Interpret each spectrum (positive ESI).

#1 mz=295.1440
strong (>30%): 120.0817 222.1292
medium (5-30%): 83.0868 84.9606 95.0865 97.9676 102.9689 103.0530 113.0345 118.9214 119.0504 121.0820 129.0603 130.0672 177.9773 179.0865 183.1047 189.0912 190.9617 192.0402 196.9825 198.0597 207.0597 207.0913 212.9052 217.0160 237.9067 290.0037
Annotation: Ion formula probably C18H19N2O2+. Observed at 210 s.

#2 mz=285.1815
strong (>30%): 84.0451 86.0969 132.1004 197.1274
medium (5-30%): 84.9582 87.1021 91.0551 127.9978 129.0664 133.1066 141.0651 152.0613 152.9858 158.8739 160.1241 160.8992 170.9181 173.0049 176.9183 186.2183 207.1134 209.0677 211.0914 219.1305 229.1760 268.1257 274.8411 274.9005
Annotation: Ion formula probably C14H25N2O4+. Observed at 213 s.
Assigned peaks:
  m/z 207.1134 C11H15N2O2+ loss of C3H10O2
  m/z 197.1274 C10H17N2O2+ loss of C4H8O2
  m/z 141.0651 C6H9N2O2+
  m/z 129.0664 C5H9N2O2+
  m/z 127.9978 C4H2NO4+
  m/z 91.0551 C7H7+
  m/z 86.0969 C5H12N+
  m/z 84.0451 C4H6NO+

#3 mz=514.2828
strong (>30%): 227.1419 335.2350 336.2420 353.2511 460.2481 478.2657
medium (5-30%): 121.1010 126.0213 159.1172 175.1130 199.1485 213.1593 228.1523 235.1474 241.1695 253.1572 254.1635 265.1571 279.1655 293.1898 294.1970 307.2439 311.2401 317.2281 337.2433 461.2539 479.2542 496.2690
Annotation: C26H44NO7S+; most likely C26H43NO7S as [M+H]+. No structure assigned. Likely class: Steroids and steroid derivatives. Observed at 215 s.
Possible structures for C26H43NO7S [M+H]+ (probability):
  7-oxo-taurodeoxycholate, CC(CCC(=O)NCCS(=O)(=O)O)C1CCC2C3C(=O)CC4CC(O)CCC4(C)C3CC(O)C12C: 0.49
  CC(CCC(=O)NCCS(=O)(=O)O)C1CCC23C4C(CC(O)C12C)C1(C)CCC(O)CC1CC43O: 0.03
  other: 0.48
Assigned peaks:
  m/z 460.2481 C23H40O7S+•
  m/z 353.2511 C21H37O2S+
  m/z 335.2350 C24H31O+
  m/z 311.2401 C19H35OS+
  m/z 307.2439 C20H35S+
  m/z 265.1571 C19H21O+
  m/z 253.1572 C18H21O+
  m/z 235.1474 C18H19+
  m/z 227.1419 C16H19O+
  m/z 199.1485 C15H19+
  m/z 159.1172 C12H15+
  m/z 126.0213 C2H8NO3S+
  m/z 121.1010 C9H13+

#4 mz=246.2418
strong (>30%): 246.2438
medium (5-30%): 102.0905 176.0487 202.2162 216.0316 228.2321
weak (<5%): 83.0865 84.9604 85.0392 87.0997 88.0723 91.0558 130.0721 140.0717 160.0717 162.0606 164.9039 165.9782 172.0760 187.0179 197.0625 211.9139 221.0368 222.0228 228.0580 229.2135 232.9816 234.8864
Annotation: Ion formula probably C14H32NO2+. Observed at 220 s.

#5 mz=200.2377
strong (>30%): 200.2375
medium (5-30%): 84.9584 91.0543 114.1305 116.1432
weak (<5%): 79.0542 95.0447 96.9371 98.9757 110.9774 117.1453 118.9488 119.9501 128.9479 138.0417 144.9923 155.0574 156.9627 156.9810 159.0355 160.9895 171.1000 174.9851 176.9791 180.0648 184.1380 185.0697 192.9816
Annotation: The ion is C13H30N+. Observed at 232 s.

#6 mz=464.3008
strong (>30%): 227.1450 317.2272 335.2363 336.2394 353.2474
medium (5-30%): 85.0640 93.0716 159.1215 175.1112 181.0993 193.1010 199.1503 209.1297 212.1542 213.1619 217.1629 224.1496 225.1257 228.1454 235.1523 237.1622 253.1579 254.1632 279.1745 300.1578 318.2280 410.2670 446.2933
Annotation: C26H42NO6+; most likely C26H41NO6 as [M+H]+. No structure assigned. This scan alone may not settle the call. Observed at 232 s.
Possible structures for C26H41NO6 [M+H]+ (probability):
  7-oxo-glycodeoxycholate, CC(CCC(=O)NCC(=O)O)C1CCC2C3C(=O)CC4CC(O)CCC4(C)C3CC(O)C12C: 0.21
  CC(CCC(=O)NCC(=O)O)C1CCC2C3C(O)CC4CC(=O)CCC4(C)C3CC(O)C12C (in silico): 0.05
  other: 0.74
Assigned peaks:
  m/z 410.2670 C26H36NO3+ loss of 3 H2O
  m/z 353.2474 C24H33O2+
  m/z 335.2363 C24H31O+
  m/z 317.2272 C24H29+
  m/z 253.1579 C18H21O+
  m/z 224.1496 C9H22NO5+
  m/z 193.1010 C15H13+
  m/z 175.1112 C12H15O+
  m/z 85.0640 C5H9O+

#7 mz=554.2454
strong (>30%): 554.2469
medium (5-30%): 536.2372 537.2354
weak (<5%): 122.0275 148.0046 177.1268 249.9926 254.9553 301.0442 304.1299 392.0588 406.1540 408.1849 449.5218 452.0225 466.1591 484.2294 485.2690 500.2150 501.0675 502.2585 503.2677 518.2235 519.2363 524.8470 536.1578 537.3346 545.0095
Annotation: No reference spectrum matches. No confident formula. Precursor loses 2 H2O to 518.2235, 3 H2O to 500.2150. Observed at 240 s.

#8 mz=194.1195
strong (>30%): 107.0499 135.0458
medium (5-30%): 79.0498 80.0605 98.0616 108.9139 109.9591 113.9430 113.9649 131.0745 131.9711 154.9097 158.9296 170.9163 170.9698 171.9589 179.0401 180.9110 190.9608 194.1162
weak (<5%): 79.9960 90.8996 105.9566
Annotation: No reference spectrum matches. No confident formula. Precursor loses C3H9N to 135.0458. By mass alone: 107.0499 C7H7O+. Observed at 244 s.

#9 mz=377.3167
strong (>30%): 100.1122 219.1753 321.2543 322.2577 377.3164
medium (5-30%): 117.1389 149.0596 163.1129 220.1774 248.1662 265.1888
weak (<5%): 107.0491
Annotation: The ion is C23H41N2O2+. This scan alone may not settle the call. Observed at 245 s.
Possible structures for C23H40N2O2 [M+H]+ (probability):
  CC(C)(C)c1cc(CCC(=O)NCCCCCCN)cc(C(C)(C)C)c1O: 0.17
  CCCCCC(N)NC(=O)CCc1cc(C(C)(C)C)c(O)c(C(C)(C)C)c1: 0.03
  other: 0.80
Assigned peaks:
  m/z 377.3164 C23H41N2O2+ precursor
  m/z 321.2543 C19H33N2O2+ loss of C4H8
  m/z 219.1753 C15H23O+
  m/z 149.0596 C9H9O2+
  m/z 117.1389 C6H17N2+
  m/z 107.0491 C7H7O+
  m/z 100.1122 C6H14N+

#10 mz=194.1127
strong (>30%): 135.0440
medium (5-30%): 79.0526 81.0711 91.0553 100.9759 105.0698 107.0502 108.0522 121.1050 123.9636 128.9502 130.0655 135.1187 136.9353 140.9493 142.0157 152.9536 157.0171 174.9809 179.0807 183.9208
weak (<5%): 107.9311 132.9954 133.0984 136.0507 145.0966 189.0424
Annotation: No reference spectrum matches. No confident formula. Observed at 245 s.

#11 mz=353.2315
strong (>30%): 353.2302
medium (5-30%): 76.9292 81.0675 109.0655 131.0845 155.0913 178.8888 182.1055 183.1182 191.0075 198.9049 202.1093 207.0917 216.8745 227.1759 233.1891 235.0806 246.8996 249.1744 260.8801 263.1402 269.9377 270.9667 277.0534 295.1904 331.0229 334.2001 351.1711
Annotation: Ion formula probably C20H33O5+. Observed at 247 s.

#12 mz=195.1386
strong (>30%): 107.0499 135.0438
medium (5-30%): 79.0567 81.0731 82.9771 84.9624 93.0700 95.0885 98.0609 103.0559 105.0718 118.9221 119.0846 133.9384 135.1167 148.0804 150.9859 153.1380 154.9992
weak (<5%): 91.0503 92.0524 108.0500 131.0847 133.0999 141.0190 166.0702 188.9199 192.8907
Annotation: C12H19O2+; most likely C12H18O2 as [M+H]+. No structure assigned. This scan alone may not settle the call. Observed at 247 s.
Possible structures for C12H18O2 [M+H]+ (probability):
  Sedanolide, CCCCC1OC(=O)C2=CCCCC21: 0.31
  C=C(C)C1CC=C(C)C(OC(C)=O)C1: 0.20
  [(Z)-dec-7-en-5-ynyl] acetate, CCC=CC#CCCCCOC(C)=O (in silico): 0.04
  other: 0.45
Assigned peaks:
  m/z 135.1167 C10H15+ loss of C2H4O2
  m/z 131.0847 C10H11+ loss of C2H8O2
  m/z 119.0846 C9H11+ loss of C3H8O2
  m/z 107.0499 C7H7O+ loss of C5H12O
  m/z 93.0700 C7H9+

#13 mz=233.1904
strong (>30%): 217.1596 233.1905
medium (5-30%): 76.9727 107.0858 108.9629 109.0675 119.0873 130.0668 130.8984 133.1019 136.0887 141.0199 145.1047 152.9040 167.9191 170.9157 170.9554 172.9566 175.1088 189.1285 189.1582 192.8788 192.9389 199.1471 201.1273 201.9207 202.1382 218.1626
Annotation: The ion is C16H25O+. Observed at 249 s.

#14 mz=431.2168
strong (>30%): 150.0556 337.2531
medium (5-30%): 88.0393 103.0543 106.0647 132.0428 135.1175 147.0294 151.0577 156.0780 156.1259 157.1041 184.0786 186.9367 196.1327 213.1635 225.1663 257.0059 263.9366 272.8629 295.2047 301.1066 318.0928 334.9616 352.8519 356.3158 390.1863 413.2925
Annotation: Ion formula probably C23H31N2O6+. This scan alone may not settle the call. Observed at 255 s.
Assigned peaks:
  m/z 301.1066 C17H17O5+
  m/z 295.2047 C21H27O+
  m/z 213.1635 C16H21+
  m/z 196.1327 C11H18NO2+
  m/z 150.0556 C8H8NO2+
  m/z 147.0294 C5H7O5+
  m/z 135.1175 C10H15+
  m/z 106.0647 C7H8N+
  m/z 103.0543 C8H7+
  m/z 88.0393 C3H6NO2+

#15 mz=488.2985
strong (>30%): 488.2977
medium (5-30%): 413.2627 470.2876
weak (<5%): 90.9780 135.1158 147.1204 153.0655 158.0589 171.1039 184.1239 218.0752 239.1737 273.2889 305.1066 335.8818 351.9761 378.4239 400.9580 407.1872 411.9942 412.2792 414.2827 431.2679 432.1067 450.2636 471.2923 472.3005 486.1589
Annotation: The ion is C26H43NNaO6+. Observed at 256 s.

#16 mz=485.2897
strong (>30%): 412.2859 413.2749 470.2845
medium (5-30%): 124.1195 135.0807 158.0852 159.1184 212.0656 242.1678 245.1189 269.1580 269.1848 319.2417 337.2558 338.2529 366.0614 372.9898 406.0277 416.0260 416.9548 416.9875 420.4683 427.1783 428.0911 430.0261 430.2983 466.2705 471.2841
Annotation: Ion formula probably C27H42NaO6+. This scan alone may not settle the call. Some main peaks are unassigned, so the spectrum may be mixed. Observed at 257 s.

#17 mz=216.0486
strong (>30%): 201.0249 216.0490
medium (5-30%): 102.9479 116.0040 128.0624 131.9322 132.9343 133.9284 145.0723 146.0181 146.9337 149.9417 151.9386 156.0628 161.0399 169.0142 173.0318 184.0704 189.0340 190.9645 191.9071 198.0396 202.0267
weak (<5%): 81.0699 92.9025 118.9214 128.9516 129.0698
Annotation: Ion formula probably C12H10NOS+. Observed at 263 s.

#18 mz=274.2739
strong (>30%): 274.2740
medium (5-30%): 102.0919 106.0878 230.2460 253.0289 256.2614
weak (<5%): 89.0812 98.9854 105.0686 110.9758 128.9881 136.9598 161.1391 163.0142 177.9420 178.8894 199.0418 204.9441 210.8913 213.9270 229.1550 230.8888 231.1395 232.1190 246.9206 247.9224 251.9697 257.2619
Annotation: Ion formula probably C16H36NO2+. Observed at 263 s.

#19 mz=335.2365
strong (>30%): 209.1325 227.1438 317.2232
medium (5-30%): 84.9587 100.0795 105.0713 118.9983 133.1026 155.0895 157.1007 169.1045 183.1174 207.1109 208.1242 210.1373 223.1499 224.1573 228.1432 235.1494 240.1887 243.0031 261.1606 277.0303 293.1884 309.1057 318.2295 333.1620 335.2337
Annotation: Ion formula probably C24H31O+. Observed at 266 s.
Assigned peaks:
  m/z 335.2337 C24H31O+ precursor
  m/z 293.1884 C21H25O+ loss of C3H6
  m/z 235.1494 C18H19+
  m/z 227.1438 C16H19O+
  m/z 209.1325 C16H17+
  m/z 208.1242 C16H16+•
  m/z 183.1174 C14H15+
  m/z 157.1007 C12H13+

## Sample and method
Sample origin: Bacteroides fragilis
Instrument: maXis
Sample metadata: method: polar C18 reverse phase, positive ESI, maXis Q-ToF; strain: Bacteroides fragilis 3_1_12; extract: methanol; time: 72 h anaerobic incubation; material: bacterial culture; medium: fecal culture medium with bile salts
Study: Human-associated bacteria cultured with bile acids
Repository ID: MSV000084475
